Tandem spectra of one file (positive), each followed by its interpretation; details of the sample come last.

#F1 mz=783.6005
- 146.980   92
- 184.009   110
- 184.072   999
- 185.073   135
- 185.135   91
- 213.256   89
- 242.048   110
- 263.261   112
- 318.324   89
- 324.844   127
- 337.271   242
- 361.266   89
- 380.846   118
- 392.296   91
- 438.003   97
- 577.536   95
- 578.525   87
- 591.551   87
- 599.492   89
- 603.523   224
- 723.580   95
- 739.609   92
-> Probably PC O-36:5, C44H80NO7P, as [M+NH4]+. RT 500 s.
Peaks:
392.296 C27H38NO+
578.525 C33H73NO4P+
723.580 C42H80N2O5P+ (C2H4O2 lost)
739.609 C43H84N2O5P+ (CO2 lost)

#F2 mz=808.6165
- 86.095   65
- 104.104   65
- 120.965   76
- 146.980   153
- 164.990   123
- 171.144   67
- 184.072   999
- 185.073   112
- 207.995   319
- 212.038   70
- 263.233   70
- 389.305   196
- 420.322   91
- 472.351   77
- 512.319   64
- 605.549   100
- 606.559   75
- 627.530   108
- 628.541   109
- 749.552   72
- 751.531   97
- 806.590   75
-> Best ion formula, uncertain: C47H87NO7P+. RT 567 s.

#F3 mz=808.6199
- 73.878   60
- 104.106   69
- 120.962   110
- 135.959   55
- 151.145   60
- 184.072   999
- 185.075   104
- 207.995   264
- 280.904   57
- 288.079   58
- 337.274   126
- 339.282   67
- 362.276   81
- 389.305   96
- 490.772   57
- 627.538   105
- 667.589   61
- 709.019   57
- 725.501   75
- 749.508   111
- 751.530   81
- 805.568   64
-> Best ion formula, uncertain: C47H87NO7P+. Class: Glycerophospholipids. RT 537 s.
Peaks:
337.274 C21H37O3+
389.305 C25H41O3+

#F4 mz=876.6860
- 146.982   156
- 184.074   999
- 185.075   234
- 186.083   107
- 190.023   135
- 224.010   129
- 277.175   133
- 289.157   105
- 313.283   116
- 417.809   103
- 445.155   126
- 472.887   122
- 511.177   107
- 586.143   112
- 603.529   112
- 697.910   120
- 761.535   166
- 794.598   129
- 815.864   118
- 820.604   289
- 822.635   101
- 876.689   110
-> Best ion formula, uncertain: C50H96NNaO7P+. Another ion of the same compound would help confirm this. RT 483 s.

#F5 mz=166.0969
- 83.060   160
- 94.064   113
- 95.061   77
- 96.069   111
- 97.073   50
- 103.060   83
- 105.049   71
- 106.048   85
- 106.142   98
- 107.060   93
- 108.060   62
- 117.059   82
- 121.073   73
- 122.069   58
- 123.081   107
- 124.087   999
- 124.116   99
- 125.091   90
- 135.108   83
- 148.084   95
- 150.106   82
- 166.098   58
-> Ion C8H12N3O+, likely [M+H]+ of C8H11N3O; structure open. RT 651 s.
Peaks:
83.060 C4H7N2+ (C4H5NO lost)
94.064 C6H8N+ (C2H4N2O lost)
95.061 C5H7N2+ (C3H5NO lost)
107.060 C6H7N2+ (C2H5NO lost)
124.087 C6H10N3+ (C2H2O lost)
166.098 C8H12N3O+ (precursor)
Ranked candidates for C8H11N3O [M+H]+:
11% CC(=O)Nc1cc(C)cc(N)n1 (in silico)
3% CC(=O)Nc1ccc(C)c(N)n1 (in silico)
3% CC(=O)Nc1nc(N)ccc1C (in silico)
83% none of these

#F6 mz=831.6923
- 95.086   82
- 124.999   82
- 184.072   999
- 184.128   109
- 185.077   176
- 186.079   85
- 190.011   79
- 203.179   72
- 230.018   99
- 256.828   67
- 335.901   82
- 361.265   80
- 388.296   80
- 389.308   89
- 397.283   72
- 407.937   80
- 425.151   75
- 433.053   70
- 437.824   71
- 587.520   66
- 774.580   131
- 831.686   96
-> Tentatively the lipid SM 42:1;O3 (C47H95N2O7P, [M+H]+). RT 510 s.
Peaks:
95.086 C7H11+
124.999 C2H6O4P+
190.011 C2H9NO7P+
203.179 C15H23+
388.296 C21H43NO3P+
831.686 C47H96N2O7P+ (precursor)

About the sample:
Instrument: maXis
Sample: method: C18 reversed-phase, positive ESI, maXis qTOF; run type: blank
Study: Cross Sectional CF Sputum Samples
Tags: cystic fibrosis, sputum
Accession: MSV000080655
